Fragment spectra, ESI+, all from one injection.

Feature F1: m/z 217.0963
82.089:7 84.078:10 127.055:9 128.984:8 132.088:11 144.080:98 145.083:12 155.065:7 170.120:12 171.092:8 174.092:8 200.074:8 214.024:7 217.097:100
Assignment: Fragment formulas: 171.092 C11H11N2+, 144.080 C10H10N+, 127.055 C10H7+. Tentative composition C12H13N2O2+. Confidence 0.86. RT 2.3 min.

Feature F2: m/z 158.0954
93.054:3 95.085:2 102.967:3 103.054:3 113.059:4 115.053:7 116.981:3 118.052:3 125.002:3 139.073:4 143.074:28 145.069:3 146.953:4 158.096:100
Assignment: Tentative composition C11H12N+. This scan alone may not settle the call. RT 2.4 min.

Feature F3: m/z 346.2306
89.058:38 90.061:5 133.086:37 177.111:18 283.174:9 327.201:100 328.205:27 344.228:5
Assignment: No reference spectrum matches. No confident formula. By mass alone: 133.086 C6H13O3+, 89.058 C4H9O2+. Possible markers: 133.086 (polyethylene glycol unit), 89.058 (polyethylene glycol unit). RT 2.5 min.

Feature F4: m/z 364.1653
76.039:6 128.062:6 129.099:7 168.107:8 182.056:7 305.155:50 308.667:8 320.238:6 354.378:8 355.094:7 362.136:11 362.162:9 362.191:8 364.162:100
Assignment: Fragments: 182.056 C7H8N3O3+, 76.039 C2H6NO2+. Tentative composition C21H22N3O3+. RT 2.5 min.

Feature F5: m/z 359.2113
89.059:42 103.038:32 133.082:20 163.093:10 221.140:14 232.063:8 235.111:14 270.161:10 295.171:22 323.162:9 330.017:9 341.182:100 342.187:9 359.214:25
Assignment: Probably not a sample metabolite as such: magnesium adduct ion, MgC17H35O4S+. This scan alone may not settle the call. Confidence 0.76. RT 2.5 min.

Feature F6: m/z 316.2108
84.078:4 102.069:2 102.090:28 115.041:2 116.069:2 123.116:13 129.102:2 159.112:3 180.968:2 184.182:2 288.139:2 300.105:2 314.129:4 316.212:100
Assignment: Tentative composition C16H30NO5+. This scan alone may not settle the call. RT 2.5 min.

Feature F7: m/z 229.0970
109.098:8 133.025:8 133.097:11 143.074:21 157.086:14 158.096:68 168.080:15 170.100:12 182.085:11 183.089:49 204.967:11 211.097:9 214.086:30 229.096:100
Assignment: Fragment formulas: 168.080 C12H10N+, 158.096 C11H12N+. C13H13N2O2+; most likely C13H12N2O2 as [M+H]+. No structure assigned. RT 2.5 min.

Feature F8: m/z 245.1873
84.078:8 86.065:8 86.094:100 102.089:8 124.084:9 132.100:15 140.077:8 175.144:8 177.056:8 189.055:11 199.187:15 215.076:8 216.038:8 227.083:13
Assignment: Tentative composition C12H25N2O3+. This scan alone may not settle the call. Some main peaks are unassigned, so the spectrum may be mixed. RT 2.5 min.

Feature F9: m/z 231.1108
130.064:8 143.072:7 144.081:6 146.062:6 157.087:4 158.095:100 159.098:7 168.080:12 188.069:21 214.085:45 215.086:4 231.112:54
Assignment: Fragment formulas: 214.085 C13H12NO2+, 158.095 C11H12N+. [M+H]+ of C13H14N2O2, probably Tetrahydroharman-3-carboxylic acid, CC1NC(C(=O)O)Cc2c1[nH]c1ccccc21. Likely class: Harmala alkaloids. Confidence 0.73. RT 2.5 min.
Structure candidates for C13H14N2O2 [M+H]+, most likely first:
Tetrahydroharman-3-carboxylic acid, CC1NC(C(=O)O)Cc2c1[nH]c1ccccc21 (0.73)
none of these (0.27)

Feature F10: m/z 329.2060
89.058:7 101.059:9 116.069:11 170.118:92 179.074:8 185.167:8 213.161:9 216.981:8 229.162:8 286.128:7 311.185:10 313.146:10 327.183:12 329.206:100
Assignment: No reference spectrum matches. No confident formula. By mass alone: 116.069 C5H10NO2+. RT 2.6 min.

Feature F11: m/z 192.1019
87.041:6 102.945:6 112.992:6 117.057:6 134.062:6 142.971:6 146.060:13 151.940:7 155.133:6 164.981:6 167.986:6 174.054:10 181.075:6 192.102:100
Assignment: Tentative composition C11H14NO2+. RT 2.6 min.

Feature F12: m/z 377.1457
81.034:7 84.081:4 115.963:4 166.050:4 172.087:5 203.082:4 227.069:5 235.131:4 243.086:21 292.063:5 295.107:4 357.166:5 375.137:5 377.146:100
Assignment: Fragment formulas: 172.087 C10H10N3+, 81.034 C5H5O+. Tentatively Riboflavin, Cc1cc2nc3c(=O)[nH]c(=O)nc-3n(CC(O)C(O)C(O)CO)c2cc1C (C17H20N4O6, [M+H]+). RT 2.6 min.

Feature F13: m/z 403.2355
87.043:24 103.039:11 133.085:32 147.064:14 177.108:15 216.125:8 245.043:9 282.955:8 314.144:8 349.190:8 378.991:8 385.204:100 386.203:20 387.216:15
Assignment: Probably not a sample metabolite as such: magnesium adduct ion, MgC14H36N4O6Na+. This scan alone may not settle the call. Confidence 0.61. RT 2.6 min.

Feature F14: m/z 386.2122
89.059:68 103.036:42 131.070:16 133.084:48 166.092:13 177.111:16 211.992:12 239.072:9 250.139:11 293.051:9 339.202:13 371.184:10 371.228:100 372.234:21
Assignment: Probably not a sample metabolite as such: magnesium adduct ion, MgC13H34N2O9+. This scan alone may not settle the call. Confidence 0.60. RT 2.6 min.

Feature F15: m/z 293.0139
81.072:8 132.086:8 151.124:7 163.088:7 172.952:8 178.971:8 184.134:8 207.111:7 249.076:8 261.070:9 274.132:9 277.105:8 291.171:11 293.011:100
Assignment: The ion is C9H10N4NaO2S2+. Another ion of the same compound would help confirm this. RT 2.6 min.

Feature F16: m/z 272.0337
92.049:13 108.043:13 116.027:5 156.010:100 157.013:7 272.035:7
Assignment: Tentatively sulfamethizole, Cc1nnc(NS(=O)(=O)c2ccc(N)cc2)s1 (C9H10N4O2S2, [M+H]+). The selected precursor is its M+1 isotope peak. Confidence 0.63. RT 2.7 min.

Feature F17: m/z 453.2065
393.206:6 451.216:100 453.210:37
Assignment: Tentative composition C24H31F2O6+. This scan alone may not settle the call. Some main peaks are unassigned, so the spectrum may be mixed. RT 2.7 min.

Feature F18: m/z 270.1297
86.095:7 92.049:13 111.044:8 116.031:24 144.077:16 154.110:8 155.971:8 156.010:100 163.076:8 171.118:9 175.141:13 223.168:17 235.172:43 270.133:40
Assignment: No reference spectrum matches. No confident formula. By mass alone: 92.049 C6H6N+, 86.095 C5H12N+. RT 2.7 min.

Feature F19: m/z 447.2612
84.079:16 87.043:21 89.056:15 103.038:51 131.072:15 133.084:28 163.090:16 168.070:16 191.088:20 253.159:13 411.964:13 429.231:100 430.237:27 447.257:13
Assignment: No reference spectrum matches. Ranked ion formulas (unconfirmed): C20H39N4O5S+, score 0.13. By mass alone: 103.038 C4H7O3+. RT 2.8 min.

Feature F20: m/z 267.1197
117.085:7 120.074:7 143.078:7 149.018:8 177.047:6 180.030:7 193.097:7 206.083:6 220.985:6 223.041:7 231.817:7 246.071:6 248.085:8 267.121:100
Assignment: The ion is C12H20NaO5+. Another ion of the same compound would help confirm this. RT 2.8 min.

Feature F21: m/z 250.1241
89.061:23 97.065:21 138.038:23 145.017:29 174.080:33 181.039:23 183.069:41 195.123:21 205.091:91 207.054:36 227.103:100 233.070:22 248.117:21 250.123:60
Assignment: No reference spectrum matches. No confident formula. By mass alone: 97.065 C6H9O+. RT 2.8 min.

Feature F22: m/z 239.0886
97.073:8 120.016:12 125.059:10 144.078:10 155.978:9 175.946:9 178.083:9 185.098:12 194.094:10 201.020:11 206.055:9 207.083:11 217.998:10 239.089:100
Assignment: The ion is C10H16NaO5+. Another ion of the same compound would help confirm this. RT 2.9 min.

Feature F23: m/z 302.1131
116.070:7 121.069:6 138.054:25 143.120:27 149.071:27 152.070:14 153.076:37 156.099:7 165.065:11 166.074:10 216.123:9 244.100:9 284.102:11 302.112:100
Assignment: Peaks explained: 149.071 C8H9N2O+, 138.054 C7H8NO2+. Tentative composition C15H16N3O4+. RT 2.9 min.

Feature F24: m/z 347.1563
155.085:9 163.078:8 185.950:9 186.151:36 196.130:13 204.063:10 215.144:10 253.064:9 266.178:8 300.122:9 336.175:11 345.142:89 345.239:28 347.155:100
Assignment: Tentative composition C16H24N2NaO5+. Another ion of the same compound would help confirm this. RT 2.9 min.

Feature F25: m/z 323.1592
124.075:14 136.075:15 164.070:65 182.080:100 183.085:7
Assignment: Tentative composition C16H23N2O5+. Confidence 0.51. RT 2.9 min.

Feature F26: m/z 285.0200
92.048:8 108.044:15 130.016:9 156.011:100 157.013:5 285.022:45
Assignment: Peaks explained: 156.011 C6H6NO2S+, 130.016 C4H5ClN3+, 108.044 C6H6NO+. [M+H]+ of C10H9ClN4O2S, probably Sulfachloropyridazine, Nc1ccc(S(=O)(=O)Nc2ccc(Cl)nn2)cc1. Likely class: Benzene and substituted derivatives. Confidence 0.90. RT 2.9 min.
Structure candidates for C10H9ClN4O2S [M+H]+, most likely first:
Sulfachloropyridazine, Nc1ccc(S(=O)(=O)Nc2ccc(Cl)nn2)cc1 (0.90)
Sulfaclozine, Nc1ccc(S(=O)(=O)Nc2cncc(Cl)n2)cc1 (0.04)
none of these (0.06)

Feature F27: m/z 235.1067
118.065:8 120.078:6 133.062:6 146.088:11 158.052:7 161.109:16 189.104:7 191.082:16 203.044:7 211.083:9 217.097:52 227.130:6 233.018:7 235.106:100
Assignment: Peaks explained: 217.097 C12H13N2O2+, 191.082 C10H11N2O2+, 118.065 C8H8N+. Tentative composition C12H15N2O3+. RT 2.9 min.

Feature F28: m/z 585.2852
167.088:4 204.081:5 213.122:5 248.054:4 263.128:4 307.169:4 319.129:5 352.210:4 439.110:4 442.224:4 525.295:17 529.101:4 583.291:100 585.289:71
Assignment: Tentative composition C24H50KO13+. This scan alone may not settle the call. RT 3.0 min.

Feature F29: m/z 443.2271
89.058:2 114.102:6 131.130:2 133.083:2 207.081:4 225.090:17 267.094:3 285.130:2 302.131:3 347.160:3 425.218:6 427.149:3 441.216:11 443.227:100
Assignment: C23H31N4O5+; most likely C23H30N4O5 as [M+H]+. No structure assigned. This scan alone may not settle the call. Confidence 0.73. RT 3.1 min.

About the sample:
Sample origin: Homo sapiens
Instrument: maXis
Preparation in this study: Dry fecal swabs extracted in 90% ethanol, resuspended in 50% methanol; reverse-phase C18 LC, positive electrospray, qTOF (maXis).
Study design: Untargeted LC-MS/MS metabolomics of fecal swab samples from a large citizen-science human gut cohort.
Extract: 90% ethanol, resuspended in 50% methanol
Material: feces
Clinical group: unhealthy (not otherwise specified)
Dataset: AmericanGut3K dataset
